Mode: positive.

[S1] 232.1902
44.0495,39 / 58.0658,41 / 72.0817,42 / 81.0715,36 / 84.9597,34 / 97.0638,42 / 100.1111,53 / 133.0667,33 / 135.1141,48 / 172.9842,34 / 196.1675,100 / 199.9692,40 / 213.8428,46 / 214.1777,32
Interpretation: Likely formula C12H25NO3 ([M+H]+, ion C12H26NO3+).

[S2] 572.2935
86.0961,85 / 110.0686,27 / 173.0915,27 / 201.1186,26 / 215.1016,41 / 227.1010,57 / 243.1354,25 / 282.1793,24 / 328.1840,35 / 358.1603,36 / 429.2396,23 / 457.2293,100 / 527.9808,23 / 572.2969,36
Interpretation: Small ions: 173.0915 C7H13N2O3+, 86.0961 C5H12N+.

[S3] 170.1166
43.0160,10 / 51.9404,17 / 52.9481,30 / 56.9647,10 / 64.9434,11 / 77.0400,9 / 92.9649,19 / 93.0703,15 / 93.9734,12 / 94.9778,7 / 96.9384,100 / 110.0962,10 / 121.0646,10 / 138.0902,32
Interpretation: Neutral losses: CH4O to 138.0902. Small ions: 110.0962 C7H12N+, 93.0703 C7H9+.

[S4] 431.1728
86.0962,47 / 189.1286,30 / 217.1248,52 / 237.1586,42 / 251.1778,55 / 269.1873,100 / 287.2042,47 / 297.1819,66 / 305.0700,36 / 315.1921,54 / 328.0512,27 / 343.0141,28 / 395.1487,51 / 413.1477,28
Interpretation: Small ions: 86.0962 C5H12N+.

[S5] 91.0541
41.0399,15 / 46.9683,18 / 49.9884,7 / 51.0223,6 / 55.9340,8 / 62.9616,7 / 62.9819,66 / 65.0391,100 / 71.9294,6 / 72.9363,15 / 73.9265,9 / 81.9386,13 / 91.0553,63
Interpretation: Ion formula probably C7H7+. The call may need more than this one scan.

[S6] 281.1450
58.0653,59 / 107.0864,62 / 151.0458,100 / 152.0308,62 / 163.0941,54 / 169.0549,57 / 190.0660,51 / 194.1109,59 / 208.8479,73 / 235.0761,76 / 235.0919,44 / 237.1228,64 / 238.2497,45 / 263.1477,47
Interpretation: Small ions: 58.0653 C3H8N+.

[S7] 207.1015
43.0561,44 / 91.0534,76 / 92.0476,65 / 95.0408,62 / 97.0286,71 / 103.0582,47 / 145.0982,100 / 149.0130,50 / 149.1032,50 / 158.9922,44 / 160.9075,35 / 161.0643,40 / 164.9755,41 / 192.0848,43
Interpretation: Ion formula probably C12H15O3+. Some main peaks are unassigned, so the spectrum may be mixed.

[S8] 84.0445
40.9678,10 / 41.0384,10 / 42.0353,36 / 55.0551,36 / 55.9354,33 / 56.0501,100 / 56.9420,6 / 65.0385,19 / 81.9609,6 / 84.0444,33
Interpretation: Ion formula probably C4H6NO+. The call may need more than this one scan.

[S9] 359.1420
72.0819,11 / 150.0361,6 C8H8NS+ / 178.0317,100 C9H8NOS+ / 179.0364,6 / 201.1220,4 C9H17N2O3+ / 223.0886,4 C11H15N2OS+ / 359.1386,10 precursor
Interpretation: Tentatively Deacetyl-O-demethyldiltiazem, CN(C)CCN1C(=O)C(O)C(c2ccc(O)cc2)Sc2ccccc21 (C19H22N2O3S, [M+H]+). Likely class: Benzothiazepines.
Ranked candidates for C19H22N2O3S [M+H]+: Deacetyl-O-demethyldiltiazem, CN(C)CCN1C(=O)C(O)C(c2ccc(O)cc2)Sc2ccccc21 0.68; something else 0.32

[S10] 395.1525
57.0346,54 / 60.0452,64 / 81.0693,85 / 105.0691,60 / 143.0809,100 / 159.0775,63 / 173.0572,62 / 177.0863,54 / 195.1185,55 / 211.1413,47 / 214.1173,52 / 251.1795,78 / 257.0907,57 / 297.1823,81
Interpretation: Small ions: 143.0809 C6H11N2O2+, 105.0691 C8H9+, 81.0693 C6H9+.

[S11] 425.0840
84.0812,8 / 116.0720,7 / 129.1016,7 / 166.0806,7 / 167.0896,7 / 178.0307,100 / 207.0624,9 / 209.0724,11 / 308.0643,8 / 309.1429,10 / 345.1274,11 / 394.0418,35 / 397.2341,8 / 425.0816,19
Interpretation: Neutral losses: CH5N to 394.0418, SO3 to 345.1274. Small ions: 84.0812 C5H10N+.

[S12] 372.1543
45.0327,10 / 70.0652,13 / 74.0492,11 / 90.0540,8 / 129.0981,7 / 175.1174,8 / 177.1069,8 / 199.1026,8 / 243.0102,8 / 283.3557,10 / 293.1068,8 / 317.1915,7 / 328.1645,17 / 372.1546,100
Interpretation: Neutral losses: CO2 to 328.1645. Small ions: 70.0652 C4H8N+.

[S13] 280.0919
44.0501,14 C2H6N+ / 86.0962,35 C5H12N+ / 90.0541,11 C3H8NO2+ / 97.0282,12 C5H5O2+ / 104.1070,100 C5H14NO+ / 134.0035,25 / 137.0813,24 / 160.9138,12 / 175.0421,9 / 186.0934,10 / 202.9140,11 / 207.0770,16 C8H16O4P+ / 221.0188,75 C5H11NaO6P+ / 280.0912,13 precursor
Interpretation: Tentatively Glycero-3-phosphocholine, C[N+](C)(C)CCOP(=O)([O-])OCC(O)CO (C8H20NO6P, [M+Na]+). Likely class: Glycerophospholipids.
Ranked candidates for C8H20NO6P [M+Na]+: Glycero-3-phosphocholine, C[N+](C)(C)CCOP(=O)([O-])OCC(O)CO 0.58; beta-glycerylphosphocholine, C[N+](C)(C)CCOP(=O)([O-])OC(CO)CO 0.10; something else 0.32

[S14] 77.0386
50.0149,83 C4H2+• / 51.0225,100 C4H3+ / 51.5847,14 / 55.9335,43 / 75.0226,73
Interpretation: Composition C6H5+; not identified further.

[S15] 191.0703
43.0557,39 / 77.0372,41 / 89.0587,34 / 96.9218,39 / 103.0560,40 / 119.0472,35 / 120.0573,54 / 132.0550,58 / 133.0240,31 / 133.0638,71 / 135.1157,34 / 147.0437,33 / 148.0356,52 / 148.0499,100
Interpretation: Composition C11H11O3+; not identified further. Some main peaks are unassigned, so the spectrum may be mixed.

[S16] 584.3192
70.0646,11 C4H8N+ / 102.0547,19 C4H8NO2+ / 110.0708,22 C5H8N3+ / 214.1125,15 / 216.0946,13 / 227.0975,18 C5H15N4O6+ / 257.1357,47 C9H17N6O3+ / 285.1338,100 / 300.1935,38 / 311.1339,12 C13H19N4O5+ / 514.2905,29 / 535.2570,9 / 579.5873,14 / 584.3156,74 precursor
Interpretation: Ion formula probably C29H42N7O6+.
Ranked candidates for C29H41N7O6 [M+H]+: CC(C)CC(NC(=O)C1CCCN1C(=O)C(Cc1ccccc1)NC(=O)C(N)Cc1cnc[nH]1)C(=O)NC(C)C(=O)O (in silico) 0.11; something else 0.89

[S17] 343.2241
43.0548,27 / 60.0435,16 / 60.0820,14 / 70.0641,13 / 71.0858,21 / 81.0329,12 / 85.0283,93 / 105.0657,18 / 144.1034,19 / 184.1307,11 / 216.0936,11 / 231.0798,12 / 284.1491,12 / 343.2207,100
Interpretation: Small ions: 105.0657 C3H9N2O2+, 85.0283 C4H5O2+, 71.0858 C5H11+.

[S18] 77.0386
44.9921,42 / 51.0232,100 C4H3+
Interpretation: Composition C6H5+; not identified further. A better scan would help confirm this.

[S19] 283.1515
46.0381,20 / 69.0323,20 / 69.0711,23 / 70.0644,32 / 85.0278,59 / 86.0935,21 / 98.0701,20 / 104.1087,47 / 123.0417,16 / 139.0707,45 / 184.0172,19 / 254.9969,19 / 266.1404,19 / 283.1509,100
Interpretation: Small ions: 85.0278 C4H5O2+, 70.0644 C4H8N+.

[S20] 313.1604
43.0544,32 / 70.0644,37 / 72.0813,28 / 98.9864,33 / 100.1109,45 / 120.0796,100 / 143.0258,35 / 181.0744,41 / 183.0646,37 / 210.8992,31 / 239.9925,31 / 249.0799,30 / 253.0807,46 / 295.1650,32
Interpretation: Small ions: 70.0644 C4H8N+, 43.0544 C3H7+.

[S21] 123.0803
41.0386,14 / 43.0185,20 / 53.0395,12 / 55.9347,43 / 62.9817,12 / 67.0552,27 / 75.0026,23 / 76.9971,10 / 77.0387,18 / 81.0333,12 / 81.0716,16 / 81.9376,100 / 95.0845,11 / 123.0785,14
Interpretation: Ion formula probably C8H11O+. The call may need more than this one scan. Some main peaks are unassigned, so the spectrum may be mixed.

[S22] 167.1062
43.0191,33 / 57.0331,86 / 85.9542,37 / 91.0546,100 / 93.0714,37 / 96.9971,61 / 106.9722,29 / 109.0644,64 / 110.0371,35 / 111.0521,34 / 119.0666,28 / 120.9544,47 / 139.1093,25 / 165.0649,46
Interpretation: Composition C10H15O2+; not identified further.

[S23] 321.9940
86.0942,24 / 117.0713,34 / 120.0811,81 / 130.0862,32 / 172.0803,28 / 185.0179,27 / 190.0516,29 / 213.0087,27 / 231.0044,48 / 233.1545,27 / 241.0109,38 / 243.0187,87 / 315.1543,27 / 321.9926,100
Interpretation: Small ions: 120.0811 C8H10N+.

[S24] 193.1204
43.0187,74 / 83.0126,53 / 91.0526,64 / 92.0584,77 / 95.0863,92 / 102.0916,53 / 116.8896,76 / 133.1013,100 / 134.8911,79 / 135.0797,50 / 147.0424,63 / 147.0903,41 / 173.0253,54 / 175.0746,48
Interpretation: Small ions: 102.0916 C5H12NO+, 83.0126 C4H3O2+.

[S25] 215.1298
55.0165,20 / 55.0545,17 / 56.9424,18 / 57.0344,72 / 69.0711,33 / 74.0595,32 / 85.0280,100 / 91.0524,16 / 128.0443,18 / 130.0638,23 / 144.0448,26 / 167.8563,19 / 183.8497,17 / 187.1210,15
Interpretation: Neutral losses: C6H10O4 to 69.0711. Small ions: 55.0545 C4H7+.

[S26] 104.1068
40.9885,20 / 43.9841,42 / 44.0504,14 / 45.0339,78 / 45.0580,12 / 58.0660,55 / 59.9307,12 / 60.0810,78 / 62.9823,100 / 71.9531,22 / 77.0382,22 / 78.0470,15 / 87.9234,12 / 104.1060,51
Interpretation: Composition C5H14NO+; not identified further. May be an in-source fragment.

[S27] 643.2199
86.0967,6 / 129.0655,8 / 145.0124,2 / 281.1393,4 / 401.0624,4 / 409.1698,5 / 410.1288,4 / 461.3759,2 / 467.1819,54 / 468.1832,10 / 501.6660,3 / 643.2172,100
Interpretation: Small ions: 129.0655 C5H9N2O2+, 86.0967 C5H12N+.

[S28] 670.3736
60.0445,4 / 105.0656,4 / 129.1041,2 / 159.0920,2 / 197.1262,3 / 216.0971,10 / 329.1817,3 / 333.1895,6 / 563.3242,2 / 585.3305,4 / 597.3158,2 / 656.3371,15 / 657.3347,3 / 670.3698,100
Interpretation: Small ions: 159.0920 C10H11N2+, 105.0656 C3H9N2O2+, 60.0445 C2H6NO+.

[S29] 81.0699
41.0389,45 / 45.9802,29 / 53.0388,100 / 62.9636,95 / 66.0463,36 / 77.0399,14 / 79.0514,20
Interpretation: Neutral losses: C2H4 to 53.0388. Small ions: 53.0388 C4H5+, 41.0389 C3H5+.

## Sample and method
Organism or sample type: Homo sapiens
Instrument: 6545 Q-TOF LC/MS
Title: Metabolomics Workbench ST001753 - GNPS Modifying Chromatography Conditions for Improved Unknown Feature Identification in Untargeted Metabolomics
Tags: GNPS
